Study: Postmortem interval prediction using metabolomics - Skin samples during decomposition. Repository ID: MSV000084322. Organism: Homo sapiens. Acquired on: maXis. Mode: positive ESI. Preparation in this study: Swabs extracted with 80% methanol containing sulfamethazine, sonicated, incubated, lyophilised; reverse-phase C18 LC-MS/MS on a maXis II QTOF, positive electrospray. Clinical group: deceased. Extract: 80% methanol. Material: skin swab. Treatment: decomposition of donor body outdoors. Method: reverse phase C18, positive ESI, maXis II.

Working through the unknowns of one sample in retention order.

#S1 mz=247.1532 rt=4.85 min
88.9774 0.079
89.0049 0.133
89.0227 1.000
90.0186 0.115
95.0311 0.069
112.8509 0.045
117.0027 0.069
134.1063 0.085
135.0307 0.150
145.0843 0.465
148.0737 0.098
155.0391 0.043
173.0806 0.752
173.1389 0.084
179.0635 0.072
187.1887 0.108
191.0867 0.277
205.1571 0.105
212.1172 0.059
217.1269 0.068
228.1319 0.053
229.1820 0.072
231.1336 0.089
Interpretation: C12H23O5+; most likely C12H22O5 as [M+H]+. No structure assigned.
Possible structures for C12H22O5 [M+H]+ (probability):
  dibutyl (s)-malate, CCCCOC(=O)CC(O)C(=O)OCCCC 0.35
  other 0.65
Fragment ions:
  89.0227: C3H5O3+
  135.0307: C4H7O5+
  145.0843: C7H13O3+
  173.0806: C8H13O4+ (C4H10O lost)

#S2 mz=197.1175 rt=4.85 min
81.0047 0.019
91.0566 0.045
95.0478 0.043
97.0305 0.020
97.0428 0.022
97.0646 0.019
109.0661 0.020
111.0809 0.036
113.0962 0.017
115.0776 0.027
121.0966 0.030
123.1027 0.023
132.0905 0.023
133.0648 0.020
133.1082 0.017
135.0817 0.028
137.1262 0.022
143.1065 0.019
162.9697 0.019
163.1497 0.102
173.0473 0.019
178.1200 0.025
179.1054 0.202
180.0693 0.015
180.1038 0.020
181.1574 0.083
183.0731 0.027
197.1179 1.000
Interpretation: C11H17O3+; most likely C11H16O3 as [M+H]+. No structure assigned.

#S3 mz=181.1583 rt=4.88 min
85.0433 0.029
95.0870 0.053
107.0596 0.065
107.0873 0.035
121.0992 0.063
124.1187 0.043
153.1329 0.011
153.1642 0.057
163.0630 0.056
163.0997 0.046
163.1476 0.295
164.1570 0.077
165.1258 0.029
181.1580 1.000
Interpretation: C12H21O+; most likely C12H20O as [M+H]+. No structure assigned.
Fragment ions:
  95.0870: C7H11+ (C5H10O lost)
  107.0873: C8H11+ (C4H10O lost)
  153.1642: C11H21+ (CO lost)
  163.1476: C12H19+ (H2O lost)
  165.1258: C11H17O+ (CH4 lost)
  181.1580: C12H21O+ precursor

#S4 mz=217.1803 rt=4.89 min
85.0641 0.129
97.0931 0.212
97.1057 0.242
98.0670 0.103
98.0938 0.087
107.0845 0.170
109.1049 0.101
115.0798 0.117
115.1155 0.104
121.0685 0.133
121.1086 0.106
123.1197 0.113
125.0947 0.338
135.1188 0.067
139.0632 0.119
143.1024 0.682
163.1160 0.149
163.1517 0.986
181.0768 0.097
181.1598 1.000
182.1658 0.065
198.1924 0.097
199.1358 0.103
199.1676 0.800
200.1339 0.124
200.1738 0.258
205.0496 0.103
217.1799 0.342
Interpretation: C12H25O3+; most likely C12H24O3 as [M+H]+. No structure assigned.

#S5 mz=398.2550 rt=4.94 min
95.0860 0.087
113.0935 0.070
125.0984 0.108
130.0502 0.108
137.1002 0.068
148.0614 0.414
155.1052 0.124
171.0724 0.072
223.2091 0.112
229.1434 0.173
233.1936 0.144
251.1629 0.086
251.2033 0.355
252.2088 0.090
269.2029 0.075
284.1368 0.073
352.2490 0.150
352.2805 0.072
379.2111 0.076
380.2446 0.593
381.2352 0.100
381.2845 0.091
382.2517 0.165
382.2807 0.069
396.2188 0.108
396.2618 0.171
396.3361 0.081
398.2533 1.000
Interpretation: Best ion formula, uncertain: C21H36NO6+.
Possible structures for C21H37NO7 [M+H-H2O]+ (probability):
  2-(15-carboxypentadecanoylamino)pentanedioic acid, O=C(O)CCCCCCCCCCCCCCC(=O)NC(CCC(=O)O)C(=O)O 0.07
  other 0.93
Fragment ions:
  95.0860: C7H11+
  130.0502: C5H8NO3+
  148.0614: C5H10NO4+
  155.1052: C9H15O2+
  229.1434: C12H21O4+
  251.1629: C15H23O3+
  251.2033: C16H27O2+
  352.2490: C20H34NO4+ (CH2O2 lost)
  380.2446: C21H34NO5+ (H2O lost)
  398.2533: C21H36NO6+ precursor

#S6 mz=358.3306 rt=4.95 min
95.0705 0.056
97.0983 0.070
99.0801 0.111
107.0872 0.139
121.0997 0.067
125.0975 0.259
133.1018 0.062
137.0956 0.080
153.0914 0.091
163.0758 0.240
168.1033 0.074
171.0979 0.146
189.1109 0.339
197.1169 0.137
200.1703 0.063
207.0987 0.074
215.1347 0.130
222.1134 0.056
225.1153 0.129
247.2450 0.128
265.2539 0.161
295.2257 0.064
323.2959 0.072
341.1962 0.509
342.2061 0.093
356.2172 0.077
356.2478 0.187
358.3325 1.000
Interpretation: Mass differences fit H2O + NH3 to 323.2959. Low-mass fragments fit 133.1018 C10H13+, 107.0872 C8H11+. Formula: undetermined. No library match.

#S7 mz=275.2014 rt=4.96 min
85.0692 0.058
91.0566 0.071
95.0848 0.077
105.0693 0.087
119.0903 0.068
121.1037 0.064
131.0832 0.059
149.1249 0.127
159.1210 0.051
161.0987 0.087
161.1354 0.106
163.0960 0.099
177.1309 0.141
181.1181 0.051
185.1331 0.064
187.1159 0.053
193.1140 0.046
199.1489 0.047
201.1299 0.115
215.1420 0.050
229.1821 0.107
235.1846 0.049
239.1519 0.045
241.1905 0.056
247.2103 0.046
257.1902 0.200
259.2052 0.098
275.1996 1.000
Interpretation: Composition C18H27O2+; not identified further. A better scan would help confirm this.

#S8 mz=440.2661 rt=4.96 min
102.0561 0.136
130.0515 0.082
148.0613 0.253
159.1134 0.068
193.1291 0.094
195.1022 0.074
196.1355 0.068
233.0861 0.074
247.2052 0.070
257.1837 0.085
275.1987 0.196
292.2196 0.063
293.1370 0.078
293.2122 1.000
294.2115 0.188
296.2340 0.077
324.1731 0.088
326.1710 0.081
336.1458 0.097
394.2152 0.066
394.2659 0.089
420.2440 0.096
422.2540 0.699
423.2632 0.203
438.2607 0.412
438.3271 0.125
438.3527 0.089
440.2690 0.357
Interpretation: Mass differences fit H2O to 422.2540, C6H10O4 to 294.2115. Low-mass fragments fit 102.0561 C4H8NO2+. Formula: undetermined. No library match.

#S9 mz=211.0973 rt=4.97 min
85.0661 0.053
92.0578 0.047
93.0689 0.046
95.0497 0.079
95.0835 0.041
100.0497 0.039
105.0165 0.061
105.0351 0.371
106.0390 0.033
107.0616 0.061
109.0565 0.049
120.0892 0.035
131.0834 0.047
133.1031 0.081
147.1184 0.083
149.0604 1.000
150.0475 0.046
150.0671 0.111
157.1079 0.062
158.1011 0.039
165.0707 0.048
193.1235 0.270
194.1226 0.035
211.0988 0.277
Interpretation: [M+H]+ of C11H14O4; best candidate, uncertain: 2-(2-Hydroxyethoxy)ethyl benzoate, O=C(OCCOCCO)c1ccccc1. A better scan would help confirm this.
Possible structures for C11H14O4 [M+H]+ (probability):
  2-(2-Hydroxyethoxy)ethyl benzoate, O=C(OCCOCCO)c1ccccc1 0.51
  other 0.49
Fragment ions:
  85.0661: C5H9O+
  93.0689: C7H9+
  95.0497: C6H7O+
  105.0351: C7H5O+
  149.0604: C9H9O2+ (C2H6O2 lost)
  211.0988: C11H15O4+ precursor

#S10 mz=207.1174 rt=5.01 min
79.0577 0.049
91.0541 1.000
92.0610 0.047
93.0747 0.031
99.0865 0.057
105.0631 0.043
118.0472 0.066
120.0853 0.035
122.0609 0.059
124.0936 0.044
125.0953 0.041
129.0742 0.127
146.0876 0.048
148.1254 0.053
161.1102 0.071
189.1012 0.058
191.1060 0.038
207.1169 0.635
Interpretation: Composition C16H15+; not identified further. A better scan would help confirm this.
Fragment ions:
  91.0541: C7H7+
  207.1169: C16H15+ precursor

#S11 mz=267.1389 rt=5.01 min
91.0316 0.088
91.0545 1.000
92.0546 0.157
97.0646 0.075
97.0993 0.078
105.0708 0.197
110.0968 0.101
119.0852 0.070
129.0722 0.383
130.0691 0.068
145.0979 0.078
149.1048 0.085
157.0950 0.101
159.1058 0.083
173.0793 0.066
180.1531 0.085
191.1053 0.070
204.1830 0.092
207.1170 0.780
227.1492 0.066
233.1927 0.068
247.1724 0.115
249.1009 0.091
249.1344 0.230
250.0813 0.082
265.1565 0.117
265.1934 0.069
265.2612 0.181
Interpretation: Best ion formula, uncertain: C18H19O2+. A better scan would help confirm this.
Fragment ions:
  91.0545: C7H7+
  97.0646: C6H9O+
  105.0708: C8H9+
  119.0852: C9H11+
  191.1053: C12H15O2+ (C6H4 lost)
  207.1170: C16H15+ (C2H4O2 lost)

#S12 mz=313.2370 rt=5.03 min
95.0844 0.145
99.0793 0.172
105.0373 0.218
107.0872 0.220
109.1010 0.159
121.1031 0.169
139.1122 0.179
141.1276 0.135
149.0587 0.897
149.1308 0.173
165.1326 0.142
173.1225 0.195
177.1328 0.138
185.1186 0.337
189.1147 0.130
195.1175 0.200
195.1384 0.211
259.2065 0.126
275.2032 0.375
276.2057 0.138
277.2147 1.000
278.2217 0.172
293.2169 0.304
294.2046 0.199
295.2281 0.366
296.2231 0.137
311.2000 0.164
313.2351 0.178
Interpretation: Best ion formula, uncertain: C18H33O4+.
Fragment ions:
  95.0844: C7H11+
  99.0793: C6H11O+
  107.0872: C8H11+
  109.1010: C8H13+
  139.1122: C9H15O+
  141.1276: C9H17O+
  149.0587: C9H9O2+
  149.1308: C11H17+
  185.1186: C10H17O3+
  195.1384: C12H19O2+
  259.2065: C18H27O+ (3 H2O lost)
  277.2147: C18H29O2+ (2 H2O lost)
  295.2281: C18H31O3+ (H2O lost)
  313.2351: C18H33O4+ precursor

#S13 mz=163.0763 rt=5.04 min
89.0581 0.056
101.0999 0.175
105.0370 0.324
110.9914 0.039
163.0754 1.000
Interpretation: Composition C10H11O2+; not identified further. A better scan would help confirm this.

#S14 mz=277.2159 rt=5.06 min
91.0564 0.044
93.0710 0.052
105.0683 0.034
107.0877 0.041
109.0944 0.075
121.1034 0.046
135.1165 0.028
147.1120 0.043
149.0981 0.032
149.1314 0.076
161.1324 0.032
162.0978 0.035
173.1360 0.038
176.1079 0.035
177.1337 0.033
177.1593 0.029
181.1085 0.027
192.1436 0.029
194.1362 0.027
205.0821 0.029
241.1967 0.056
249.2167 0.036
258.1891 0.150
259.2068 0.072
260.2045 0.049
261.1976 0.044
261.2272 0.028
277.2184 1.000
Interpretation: Best ion formula, uncertain: C18H29O2+.

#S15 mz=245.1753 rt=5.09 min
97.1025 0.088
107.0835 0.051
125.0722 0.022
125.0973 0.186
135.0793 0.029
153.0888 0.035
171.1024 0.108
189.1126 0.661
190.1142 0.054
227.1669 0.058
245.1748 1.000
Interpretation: C13H25O4+; most likely C13H24O4 as [M+H]+. No structure assigned. A better scan would help confirm this.
Possible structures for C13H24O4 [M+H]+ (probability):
  9-butoxy-9-oxononanoic acid, CCCCOC(=O)CCCCCCCC(=O)O (in silico) 0.13
  other 0.87
Fragment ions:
  97.1025: C7H13+
  125.0973: C8H13O+
  171.1024: C9H15O3+ (C4H10O lost)
  189.1126: C9H17O4+ (C4H8 lost)
  245.1748: C13H25O4+ precursor
